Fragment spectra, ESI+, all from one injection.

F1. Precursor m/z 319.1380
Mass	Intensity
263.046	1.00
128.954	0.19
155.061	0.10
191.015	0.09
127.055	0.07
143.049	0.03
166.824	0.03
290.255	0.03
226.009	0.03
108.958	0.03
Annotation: Tentative composition C14H23O8+. Another ion of the same compound would help confirm this. Some main peaks are unassigned, so the spectrum may be mixed. RT 424 s.

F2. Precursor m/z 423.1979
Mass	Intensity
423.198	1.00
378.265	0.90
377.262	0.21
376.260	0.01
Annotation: Tentative composition C20H32NaO8+. Another ion of the same compound would help confirm this. Some main peaks are unassigned, so the spectrum may be mixed. RT 450 s.

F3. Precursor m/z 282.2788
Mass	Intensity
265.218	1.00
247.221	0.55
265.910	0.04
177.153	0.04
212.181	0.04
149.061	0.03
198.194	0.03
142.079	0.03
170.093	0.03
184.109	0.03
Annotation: Tentative composition C18H36NO+. Some main peaks are unassigned, so the spectrum may be mixed. RT 456 s.

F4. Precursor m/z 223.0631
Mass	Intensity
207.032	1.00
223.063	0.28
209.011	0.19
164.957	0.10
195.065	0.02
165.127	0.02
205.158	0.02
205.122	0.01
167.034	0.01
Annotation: Likely siloxane background ion. (p = 0.95). RT 468 s.

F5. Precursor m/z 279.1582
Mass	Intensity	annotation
149.023	1.00	C8H5O3+ loss of C8H18O
109.101	0.52	C8H13+ loss of C8H10O4
261.221	0.49
262.223	0.25
121.101	0.24	C9H13+ loss of C7H10O4
137.096	0.24	C9H13O+ loss of C7H10O3
123.120	0.19
193.158	0.19	C13H21O+ loss of C3H2O3
Annotation: Likely formula C16H22O4 ([M+H]+, ion C16H23O4+). This scan alone may not settle the call. (p = 0.76). RT 476 s.

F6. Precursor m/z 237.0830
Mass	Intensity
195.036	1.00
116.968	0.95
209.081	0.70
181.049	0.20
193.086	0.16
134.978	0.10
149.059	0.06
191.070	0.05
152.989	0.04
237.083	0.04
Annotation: Reads as calcium adduct ion (CaC8H21O3S+). (p = 0.72). RT 477 s.

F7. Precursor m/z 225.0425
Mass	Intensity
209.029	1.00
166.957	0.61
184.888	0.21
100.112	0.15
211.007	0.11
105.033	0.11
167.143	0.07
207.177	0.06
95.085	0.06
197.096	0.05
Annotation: No confident match or formula. RT 482 s.

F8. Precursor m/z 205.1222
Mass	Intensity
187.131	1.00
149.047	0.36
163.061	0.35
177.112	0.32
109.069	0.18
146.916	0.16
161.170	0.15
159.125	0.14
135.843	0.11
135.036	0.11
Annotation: Ion formula C13H17O2+; adduct and structure open. This scan alone may not settle the call. Some main peaks are unassigned, so the spectrum may be mixed. RT 487 s.

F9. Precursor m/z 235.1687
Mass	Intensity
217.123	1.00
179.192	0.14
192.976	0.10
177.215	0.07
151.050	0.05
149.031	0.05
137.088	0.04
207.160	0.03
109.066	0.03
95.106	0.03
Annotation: Ion formula C15H23O2+; adduct and structure open. This scan alone may not settle the call. Some main peaks are unassigned, so the spectrum may be mixed. RT 494 s.

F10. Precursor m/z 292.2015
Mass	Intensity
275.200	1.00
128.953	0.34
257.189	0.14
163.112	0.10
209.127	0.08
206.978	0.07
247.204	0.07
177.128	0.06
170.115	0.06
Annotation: Tentative composition C16H26N3O2+. This scan alone may not settle the call. RT 509 s.

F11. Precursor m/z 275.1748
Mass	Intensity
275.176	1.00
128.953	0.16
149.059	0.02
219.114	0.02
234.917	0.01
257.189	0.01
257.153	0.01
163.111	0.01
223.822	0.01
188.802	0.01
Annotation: Tentative composition C16H23N2O2+. This scan alone may not settle the call. RT 510 s.

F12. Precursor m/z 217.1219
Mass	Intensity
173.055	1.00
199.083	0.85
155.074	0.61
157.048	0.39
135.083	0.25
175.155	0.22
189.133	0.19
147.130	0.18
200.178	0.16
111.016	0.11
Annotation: Ion formula C14H17O2+; adduct and structure open. This scan alone may not settle the call. Some main peaks are unassigned, so the spectrum may be mixed. RT 521 s.

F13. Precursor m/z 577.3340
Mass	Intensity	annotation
577.333	1.00	precursor
415.281	0.21	C24H40NaO4+ loss of C6H10O5
185.042	0.09	C6H10NaO5+
149.023	0.05	C8H5O3+
416.284	0.04
193.050	0.04	C10H9O4+
95.085	0.02	C7H11+
128.953	0.02
235.865	0.02
277.694	0.01
Annotation: Likely formula C30H50O9 ([M+Na]+, ion C30H50NaO9+). This scan alone may not settle the call. (p = 0.86). RT 537 s.
Structure candidates for C30H50O9 [M+Na]+, most likely first: CC(CCC(=O)OC1OC(CO)C(O)C(O)C1O)C1CCC2C3C(O)CC4CC(O)CCC4(C)C3CCC12C (0.08); deoxycholayl-24-galactoside, CC(CCC(=O)OC1OC(CO)C(O)C(O)C1O)C1CCC2C3CCC4CC(O)CCC4(C)C3CC(O)C12C (0.04); none of these (0.88)

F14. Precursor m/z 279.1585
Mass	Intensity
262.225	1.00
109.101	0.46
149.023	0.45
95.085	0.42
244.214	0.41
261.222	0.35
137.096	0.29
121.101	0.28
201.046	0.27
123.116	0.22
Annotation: Likely formula C16H22O4 ([M+H]+, ion C16H23O4+). RT 554 s.

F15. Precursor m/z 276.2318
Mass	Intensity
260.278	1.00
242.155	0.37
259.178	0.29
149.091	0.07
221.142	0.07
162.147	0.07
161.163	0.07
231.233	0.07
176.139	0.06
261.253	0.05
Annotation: Ion formula C18H30NO+; adduct and structure open. This scan alone may not settle the call. Some main peaks are unassigned, so the spectrum may be mixed. RT 563 s.

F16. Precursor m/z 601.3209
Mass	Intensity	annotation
201.112	1.00	C10H17O4+
111.044	0.66	C6H7O2+
129.054	0.62	C6H9O3+
183.101	0.52	C10H15O3+
101.059	0.20	C5H9O2+
255.159	0.17	C14H23O4+
448.274	0.06
598.079	0.05
147.065	0.05	C6H11O4+
265.317	0.05
Annotation: Likely (AA-BD)3 cyclic, O=C1CCCCC(=O)OCCCCOC(=O)CCCCC(=O)OCCCCOC(=O)CCCCC(=O)OCCCCO1 (C30H48O12, [M+H]+). (p = 0.80). RT 564 s.
Structure candidates for C30H48O12 [M+H]+, most likely first: (AA-BD)3 cyclic, O=C1CCCCC(=O)OCCCCOC(=O)CCCCC(=O)OCCCCOC(=O)CCCCC(=O)OCCCCO1 (0.80); none of these (0.20)

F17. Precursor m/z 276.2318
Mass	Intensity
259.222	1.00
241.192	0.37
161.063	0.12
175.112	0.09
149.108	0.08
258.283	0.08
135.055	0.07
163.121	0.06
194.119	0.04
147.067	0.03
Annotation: Ion formula C18H30NO+; adduct and structure open. This scan alone may not settle the call. Some main peaks are unassigned, so the spectrum may be mixed. RT 569 s.

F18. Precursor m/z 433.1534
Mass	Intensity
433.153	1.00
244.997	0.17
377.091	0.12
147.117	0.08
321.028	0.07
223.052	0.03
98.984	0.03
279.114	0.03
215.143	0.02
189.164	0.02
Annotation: Mass differences fit C4H8 to 377.091. Fragments with one fitting formula: 147.117 C11H15+. Ranked ion formulas (unconfirmed): C24H27NaO4P+ (score 0.23, explains 94%). RT 572 s.

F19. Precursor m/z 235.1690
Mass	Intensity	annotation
235.169	1.00	precursor
128.953	0.19
217.195	0.17
179.107	0.07	C11H15O2+ loss of C4H8
109.101	0.05	C8H13+ loss of C7H10O2
95.085	0.04	C7H11+ loss of C8H12O2
135.117	0.04	C10H15+ loss of C5H8O2
121.101	0.04	C9H13+ loss of C6H10O2
133.101	0.03	C10H13+ loss of C5H10O2
123.116	0.03	C9H15+ loss of C6H8O2
Annotation: Likely formula C15H22O2 ([M+H]+, ion C15H23O2+). (p = 0.86). RT 584 s.

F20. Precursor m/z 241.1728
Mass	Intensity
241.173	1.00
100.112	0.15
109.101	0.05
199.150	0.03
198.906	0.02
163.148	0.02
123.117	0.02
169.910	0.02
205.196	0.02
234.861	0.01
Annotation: Mass differences fit HCl to 205.196. Fragments with one fitting formula: 163.148 C12H19+, 123.117 C9H15+, 109.101 C8H13+, 100.112 C6H14N+. Ranked ion formulas (unconfirmed): C13H25N2S+ (score 0.22, explains 49%). RT 602 s.

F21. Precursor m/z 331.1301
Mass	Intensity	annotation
331.130	1.00	precursor
175.015	0.92	C6H8O4P+ loss of C9H16O2
231.078	0.25	C10H16O4P+ loss of C5H8O2
275.067	0.24	C11H16O6P+ loss of C4H8
227.046	0.09	C10H12O4P+ loss of C5H12O2
98.984	0.06	H4O4P+
101.059	0.05	C5H9O2+
128.953	0.03
271.246	0.02
181.025	0.02
Annotation: Tentative composition C15H24O6P+. (p = 0.50). RT 606 s.
Structure candidates for C15H23O6P [M+H]+, most likely first: CCCCOP(=O)(OCC1(CO)COC1)Oc1ccccc1 (in silico) (0.15); none of these (0.85)

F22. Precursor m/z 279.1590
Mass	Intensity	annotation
262.224	1.00
244.214	0.45
137.096	0.44	C9H13O+ loss of C7H10O3
261.221	0.32
109.101	0.31	C8H13+ loss of C8H10O4
95.085	0.30	C7H11+ loss of C9H12O4
149.023	0.30	C8H5O3+ loss of C8H18O
121.101	0.23	C9H13+ loss of C7H10O4
123.117	0.23	C9H15+ loss of C7H8O4
164.151	0.16
Annotation: Likely formula C16H22O4 ([M+H]+, ion C16H23O4+). (p = 0.81). RT 617 s.
Structure candidates for C16H22O4 [M+H]+, most likely first: Dibutyl phthalate, CCCCOC(=O)c1ccccc1C(=O)OCCCC (0.14); Diisobutyl phthalate, CC(C)COC(=O)c1ccccc1C(=O)OCC(C)C (0.11); MEHP, CCCCC(CC)COC(=O)c1ccccc1C(=O)O (0.04); Octyl hydrogen phthalate, CCCCCCCCOC(=O)c1ccccc1C(=O)O (0.03); none of these (0.68)

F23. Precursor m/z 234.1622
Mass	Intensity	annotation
234.162	1.00	precursor
128.953	0.42
163.148	0.33
198.185	0.21	C12H24NO+ loss of HCl
181.159	0.18
97.101	0.18	C7H13+ loss of C5H12ClNO
114.091	0.14	C6H12NO+ loss of C6H13Cl
111.080	0.08	C7H11O+ loss of C5H14ClN
100.075	0.08	C5H10NO+ loss of C7H15Cl
121.101	0.07	C9H13+ loss of C3H12ClNO
Annotation: Tentative composition C12H25ClNO+. This scan alone may not settle the call. (p = 0.74). RT 619 s.

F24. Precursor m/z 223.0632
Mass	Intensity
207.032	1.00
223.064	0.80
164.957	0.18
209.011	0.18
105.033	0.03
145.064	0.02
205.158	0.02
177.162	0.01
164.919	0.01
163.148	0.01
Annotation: Likely siloxane background ion. (p = 0.95). RT 626 s.

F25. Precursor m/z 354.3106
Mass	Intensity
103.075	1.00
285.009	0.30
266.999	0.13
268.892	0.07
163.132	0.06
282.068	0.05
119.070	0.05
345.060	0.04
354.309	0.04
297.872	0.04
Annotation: Fragments with one fitting formula: 119.070 C5H11O3+. RT 627 s.

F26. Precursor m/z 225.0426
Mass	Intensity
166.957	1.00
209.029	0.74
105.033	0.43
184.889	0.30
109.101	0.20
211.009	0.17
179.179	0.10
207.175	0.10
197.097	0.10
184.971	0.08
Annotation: Unassigned. RT 628 s.

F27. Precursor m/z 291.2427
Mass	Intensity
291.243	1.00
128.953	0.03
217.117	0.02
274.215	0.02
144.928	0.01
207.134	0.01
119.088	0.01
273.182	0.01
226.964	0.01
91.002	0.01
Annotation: Tentative composition C18H31N2O+. This scan alone may not settle the call. RT 635 s.

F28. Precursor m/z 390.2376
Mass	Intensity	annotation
306.181	1.00	C16H24N3O3+ loss of C5H8O
390.238	1.00	precursor
288.858	0.03
307.166	0.03
357.970	0.02
335.248	0.02
188.203	0.02
323.762	0.02
286.793	0.02
141.921	0.02
Annotation: Tentative composition C21H32N3O4+. (p = 0.60). RT 648 s.

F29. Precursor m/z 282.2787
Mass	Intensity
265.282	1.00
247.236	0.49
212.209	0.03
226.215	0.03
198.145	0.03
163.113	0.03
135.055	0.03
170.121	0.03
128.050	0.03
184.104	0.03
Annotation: Ion formula C18H36NO+; adduct and structure open. This scan alone may not settle the call. Some main peaks are unassigned, so the spectrum may be mixed. RT 652 s.

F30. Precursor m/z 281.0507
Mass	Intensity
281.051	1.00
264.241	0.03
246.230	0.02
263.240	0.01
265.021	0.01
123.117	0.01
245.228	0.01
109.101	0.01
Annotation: No annotation. RT 663 s.

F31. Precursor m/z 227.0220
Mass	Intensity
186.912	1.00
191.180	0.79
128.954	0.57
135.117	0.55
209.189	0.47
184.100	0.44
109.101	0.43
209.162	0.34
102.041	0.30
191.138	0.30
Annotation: Unassigned. RT 675 s.

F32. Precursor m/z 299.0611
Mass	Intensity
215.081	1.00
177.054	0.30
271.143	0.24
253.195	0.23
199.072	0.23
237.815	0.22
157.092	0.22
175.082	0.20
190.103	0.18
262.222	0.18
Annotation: Tentative composition C12H16N2O3PS+. RT 679 s.

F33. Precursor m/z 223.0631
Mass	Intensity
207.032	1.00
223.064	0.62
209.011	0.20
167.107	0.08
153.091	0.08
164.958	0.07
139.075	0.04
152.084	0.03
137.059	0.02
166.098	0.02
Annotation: Likely siloxane background ion. (p = 0.95). RT 691 s.

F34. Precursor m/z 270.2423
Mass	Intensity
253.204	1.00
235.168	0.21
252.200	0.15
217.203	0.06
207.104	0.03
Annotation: Tentative composition C16H32NO2+. RT 698 s.

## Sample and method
Species: Homo sapiens
Acquired on: LTQ Orbitrap Velos
Preparation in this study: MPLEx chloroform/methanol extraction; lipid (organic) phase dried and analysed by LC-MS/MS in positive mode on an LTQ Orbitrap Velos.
Treatment: icMERS-CoV infection
Time: 7 hours
Method: lipidomics, positive mode
Material: Calu-3 2B4 cells
Study: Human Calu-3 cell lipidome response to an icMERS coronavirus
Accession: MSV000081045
